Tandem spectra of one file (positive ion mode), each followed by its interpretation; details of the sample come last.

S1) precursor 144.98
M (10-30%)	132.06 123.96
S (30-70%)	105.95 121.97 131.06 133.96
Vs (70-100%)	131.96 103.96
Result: Likely inorganic or metal-containing ion. Elutes at 574 s.

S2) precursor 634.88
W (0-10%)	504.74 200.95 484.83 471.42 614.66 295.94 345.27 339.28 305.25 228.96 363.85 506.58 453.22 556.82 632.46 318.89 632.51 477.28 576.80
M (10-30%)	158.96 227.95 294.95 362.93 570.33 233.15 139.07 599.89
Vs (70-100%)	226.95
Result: Likely inorganic or metal-containing ion. Elutes at 581 s.

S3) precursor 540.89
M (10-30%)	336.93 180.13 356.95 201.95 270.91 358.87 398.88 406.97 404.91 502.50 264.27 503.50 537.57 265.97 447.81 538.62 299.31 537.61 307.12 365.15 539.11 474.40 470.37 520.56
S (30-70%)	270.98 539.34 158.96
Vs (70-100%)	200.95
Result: Likely inorganic or metal-containing ion. Elutes at 594 s.

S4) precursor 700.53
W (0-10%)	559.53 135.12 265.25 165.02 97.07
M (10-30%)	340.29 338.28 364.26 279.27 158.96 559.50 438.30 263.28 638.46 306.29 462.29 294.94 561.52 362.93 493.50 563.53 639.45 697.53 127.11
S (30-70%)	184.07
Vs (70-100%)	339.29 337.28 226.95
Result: Best ion formula, uncertain: C39H75NO7P+. Elutes at 600 s.

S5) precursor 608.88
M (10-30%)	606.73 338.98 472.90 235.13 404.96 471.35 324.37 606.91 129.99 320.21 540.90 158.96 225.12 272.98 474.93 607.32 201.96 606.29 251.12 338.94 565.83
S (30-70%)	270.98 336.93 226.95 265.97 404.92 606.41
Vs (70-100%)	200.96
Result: Likely inorganic or metal-containing ion. Elutes at 608 s.

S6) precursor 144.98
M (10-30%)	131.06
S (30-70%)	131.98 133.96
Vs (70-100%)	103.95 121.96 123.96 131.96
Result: Likely inorganic or metal-containing ion. Elutes at 637 s.

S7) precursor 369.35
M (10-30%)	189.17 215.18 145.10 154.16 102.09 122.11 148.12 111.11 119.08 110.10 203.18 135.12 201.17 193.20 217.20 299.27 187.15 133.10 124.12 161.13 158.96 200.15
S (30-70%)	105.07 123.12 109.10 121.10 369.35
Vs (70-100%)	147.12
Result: Best ion formula, uncertain: C27H45+. Elutes at 637 s.

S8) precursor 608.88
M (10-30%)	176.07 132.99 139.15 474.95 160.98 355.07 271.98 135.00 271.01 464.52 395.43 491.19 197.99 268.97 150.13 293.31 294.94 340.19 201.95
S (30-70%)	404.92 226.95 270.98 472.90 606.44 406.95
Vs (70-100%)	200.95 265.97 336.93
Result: Likely inorganic or metal-containing ion. Elutes at 643 s.

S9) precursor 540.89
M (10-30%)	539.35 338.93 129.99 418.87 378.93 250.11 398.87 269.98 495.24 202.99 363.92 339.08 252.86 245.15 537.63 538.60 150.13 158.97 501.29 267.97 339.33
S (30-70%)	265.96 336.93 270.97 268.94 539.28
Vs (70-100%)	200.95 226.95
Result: Likely inorganic or metal-containing ion. Elutes at 645 s.

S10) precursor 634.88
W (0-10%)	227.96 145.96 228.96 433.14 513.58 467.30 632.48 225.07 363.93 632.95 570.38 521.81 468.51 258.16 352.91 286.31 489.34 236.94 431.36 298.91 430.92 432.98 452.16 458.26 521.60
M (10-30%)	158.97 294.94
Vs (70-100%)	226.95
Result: Likely inorganic or metal-containing ion. Elutes at 647 s.

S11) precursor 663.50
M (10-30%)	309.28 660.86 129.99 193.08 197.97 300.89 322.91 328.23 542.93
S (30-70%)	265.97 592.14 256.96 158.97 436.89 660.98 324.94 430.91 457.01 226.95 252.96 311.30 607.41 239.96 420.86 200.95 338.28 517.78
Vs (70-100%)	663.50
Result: Likely inorganic or metal-containing ion. Elutes at 659 s.

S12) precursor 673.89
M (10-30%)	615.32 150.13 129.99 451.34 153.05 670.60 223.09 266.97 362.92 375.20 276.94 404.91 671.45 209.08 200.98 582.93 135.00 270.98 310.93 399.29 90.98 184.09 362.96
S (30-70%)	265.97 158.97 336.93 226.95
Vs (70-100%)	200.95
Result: Likely inorganic or metal-containing ion. Elutes at 664 s.

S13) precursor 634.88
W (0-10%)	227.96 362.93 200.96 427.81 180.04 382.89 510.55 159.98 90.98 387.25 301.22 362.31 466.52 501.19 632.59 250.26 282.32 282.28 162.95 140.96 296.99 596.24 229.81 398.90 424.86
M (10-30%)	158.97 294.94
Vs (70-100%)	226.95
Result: Likely inorganic or metal-containing ion. Elutes at 679 s.

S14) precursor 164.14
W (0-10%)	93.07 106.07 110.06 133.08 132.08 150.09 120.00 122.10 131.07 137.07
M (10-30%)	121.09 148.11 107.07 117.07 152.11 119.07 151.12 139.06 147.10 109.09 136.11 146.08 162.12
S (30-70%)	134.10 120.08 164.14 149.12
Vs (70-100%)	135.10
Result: The ion is C11H18N+. A better scan would help confirm this. Elutes at 686 s.

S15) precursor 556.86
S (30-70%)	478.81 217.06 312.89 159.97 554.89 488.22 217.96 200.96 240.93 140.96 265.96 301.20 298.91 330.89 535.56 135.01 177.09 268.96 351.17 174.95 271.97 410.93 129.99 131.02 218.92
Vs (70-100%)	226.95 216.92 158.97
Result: Likely inorganic or metal-containing ion. Elutes at 688 s.

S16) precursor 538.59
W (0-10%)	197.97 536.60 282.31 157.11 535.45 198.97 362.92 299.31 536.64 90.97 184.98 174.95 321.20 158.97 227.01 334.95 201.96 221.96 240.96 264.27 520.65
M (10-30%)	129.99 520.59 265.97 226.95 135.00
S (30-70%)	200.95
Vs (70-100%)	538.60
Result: Likely inorganic or metal-containing ion. Elutes at 692 s.

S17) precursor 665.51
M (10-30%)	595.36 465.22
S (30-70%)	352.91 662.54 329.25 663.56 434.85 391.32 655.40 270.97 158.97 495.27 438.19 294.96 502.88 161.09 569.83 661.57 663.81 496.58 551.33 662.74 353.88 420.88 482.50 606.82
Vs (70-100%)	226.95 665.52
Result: Likely inorganic or metal-containing ion. Elutes at 695 s.

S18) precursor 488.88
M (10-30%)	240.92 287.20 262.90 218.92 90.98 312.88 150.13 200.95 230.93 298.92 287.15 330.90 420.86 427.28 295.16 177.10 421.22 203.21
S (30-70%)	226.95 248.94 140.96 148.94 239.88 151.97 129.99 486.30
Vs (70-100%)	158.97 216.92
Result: Likely inorganic or metal-containing ion. Elutes at 698 s.

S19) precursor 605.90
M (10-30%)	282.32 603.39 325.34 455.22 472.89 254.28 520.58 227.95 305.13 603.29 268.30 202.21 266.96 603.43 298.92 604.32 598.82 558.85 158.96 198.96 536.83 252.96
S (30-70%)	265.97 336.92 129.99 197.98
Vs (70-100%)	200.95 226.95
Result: Likely inorganic or metal-containing ion. Elutes at 702 s.

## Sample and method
Organism: Homo sapiens
Mass spectrometer: maXis
This injection: extract: ethyl acetate then methanol; clinical group: cystic fibrosis; material: sputum; method: Bruker maXis qTOF, positive mode, LC-MS/MS
Title: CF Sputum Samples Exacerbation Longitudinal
